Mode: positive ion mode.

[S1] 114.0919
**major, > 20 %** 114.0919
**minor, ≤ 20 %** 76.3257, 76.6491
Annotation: Best ion formula, uncertain: C6H12NO+. This scan alone may not settle the call. It comes off at 4.2 min.

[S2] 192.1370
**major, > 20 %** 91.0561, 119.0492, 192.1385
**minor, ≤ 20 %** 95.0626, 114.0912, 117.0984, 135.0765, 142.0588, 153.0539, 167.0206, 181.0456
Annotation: Composition C12H18NO+; not identified further. This scan alone may not settle the call. It comes off at 4.3 min.

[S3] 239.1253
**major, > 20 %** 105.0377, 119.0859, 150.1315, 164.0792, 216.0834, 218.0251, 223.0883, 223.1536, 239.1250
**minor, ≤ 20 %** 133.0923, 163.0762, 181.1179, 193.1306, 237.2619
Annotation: Composition C11H20NaO4+; not identified further. This ion alone may not settle the call. It comes off at 4.4 min.

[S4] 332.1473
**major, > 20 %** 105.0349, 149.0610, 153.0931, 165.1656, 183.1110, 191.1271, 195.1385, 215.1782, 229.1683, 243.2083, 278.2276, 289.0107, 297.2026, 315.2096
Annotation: Best ion formula, uncertain: C18H22NO5+. This scan alone may not settle the call. Some main peaks are unassigned, so the spectrum may be mixed. It comes off at 4.5 min.

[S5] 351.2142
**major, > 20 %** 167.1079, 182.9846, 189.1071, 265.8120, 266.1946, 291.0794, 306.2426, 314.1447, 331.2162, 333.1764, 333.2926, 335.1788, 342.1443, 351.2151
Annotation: Best ion formula, uncertain: C18H32NaO5+. This ion alone may not settle the call. Some main peaks are unassigned, so the spectrum may be mixed. It comes off at 4.5 min.

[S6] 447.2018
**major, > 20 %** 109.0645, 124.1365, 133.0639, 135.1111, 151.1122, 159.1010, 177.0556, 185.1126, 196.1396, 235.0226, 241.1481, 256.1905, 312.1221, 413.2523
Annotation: Best ion formula, uncertain: C24H31O8+. Some main peaks are unassigned, so the spectrum may be mixed. It comes off at 4.7 min.

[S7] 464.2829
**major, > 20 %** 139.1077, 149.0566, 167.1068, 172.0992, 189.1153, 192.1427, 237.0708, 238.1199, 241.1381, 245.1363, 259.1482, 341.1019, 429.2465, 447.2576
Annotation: Precursor loses NH3 to 447.2576, H2O + NH3 to 429.2465. It comes off at 4.7 min.

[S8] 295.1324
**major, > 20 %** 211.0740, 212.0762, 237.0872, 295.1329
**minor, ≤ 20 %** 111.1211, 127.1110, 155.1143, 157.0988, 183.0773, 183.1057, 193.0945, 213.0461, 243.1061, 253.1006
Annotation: Best ion formula, uncertain: C19H19O3+. This ion alone may not settle the call. Some main peaks are unassigned, so the spectrum may be mixed. It comes off at 4.7 min.

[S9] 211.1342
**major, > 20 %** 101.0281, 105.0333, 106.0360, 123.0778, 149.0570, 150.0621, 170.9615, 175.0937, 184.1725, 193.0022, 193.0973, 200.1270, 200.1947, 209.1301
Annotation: Best ion formula, uncertain: C12H19O3+. The call may need more than this one scan. Some main peaks are unassigned, so the spectrum may be mixed. It comes off at 4.7 min.

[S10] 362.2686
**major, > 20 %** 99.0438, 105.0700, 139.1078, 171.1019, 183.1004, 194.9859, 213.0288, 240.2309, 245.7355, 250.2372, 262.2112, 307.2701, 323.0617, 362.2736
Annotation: Best ion formula, uncertain: C22H36NO3+. It comes off at 4.8 min.

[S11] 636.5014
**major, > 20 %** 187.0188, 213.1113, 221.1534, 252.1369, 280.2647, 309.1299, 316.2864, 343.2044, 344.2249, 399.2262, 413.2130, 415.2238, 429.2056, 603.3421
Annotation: Ranked ion formulas (unconfirmed): C41H66NO4+ (score 0.19, explains 48%). It comes off at 5.0 min.

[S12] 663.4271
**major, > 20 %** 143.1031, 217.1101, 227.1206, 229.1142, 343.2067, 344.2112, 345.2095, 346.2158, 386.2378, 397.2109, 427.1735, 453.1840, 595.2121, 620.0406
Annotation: Composition C32H64NaO12+; not identified further. This ion alone may not settle the call. Some main peaks are unassigned, so the spectrum may be mixed. It comes off at 5.0 min.

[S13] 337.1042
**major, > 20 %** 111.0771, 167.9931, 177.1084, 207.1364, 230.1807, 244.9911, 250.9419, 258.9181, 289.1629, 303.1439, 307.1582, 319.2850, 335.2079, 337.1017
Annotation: Best ion formula, uncertain: C18H18NaO5+. This ion alone may not settle the call. Some main peaks are unassigned, so the spectrum may be mixed. It comes off at 5.0 min.

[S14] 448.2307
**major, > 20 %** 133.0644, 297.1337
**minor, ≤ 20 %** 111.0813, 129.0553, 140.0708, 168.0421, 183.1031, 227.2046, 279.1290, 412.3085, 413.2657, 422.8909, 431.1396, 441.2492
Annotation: Fragments with one fitting formula: 111.0813 C7H11O+. Ranked ion formulas (unconfirmed): C19H34N3O9+ (score 0.13, explains 69%). It comes off at 5.1 min.

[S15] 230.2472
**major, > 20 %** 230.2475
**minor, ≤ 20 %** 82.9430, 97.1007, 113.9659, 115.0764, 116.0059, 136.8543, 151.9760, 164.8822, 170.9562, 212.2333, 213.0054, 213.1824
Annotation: Best ion formula, uncertain: C14H32NO+. This scan alone may not settle the call. It comes off at 5.1 min.

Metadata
Species: Homo sapiens
Acquired on: maXis
Treatment: common beauty products applied
Material: skin swab, Arm
Time: week 6.5
Clinical group: healthy
Method: C18 positive ESI, maXis Q-TOF
Title: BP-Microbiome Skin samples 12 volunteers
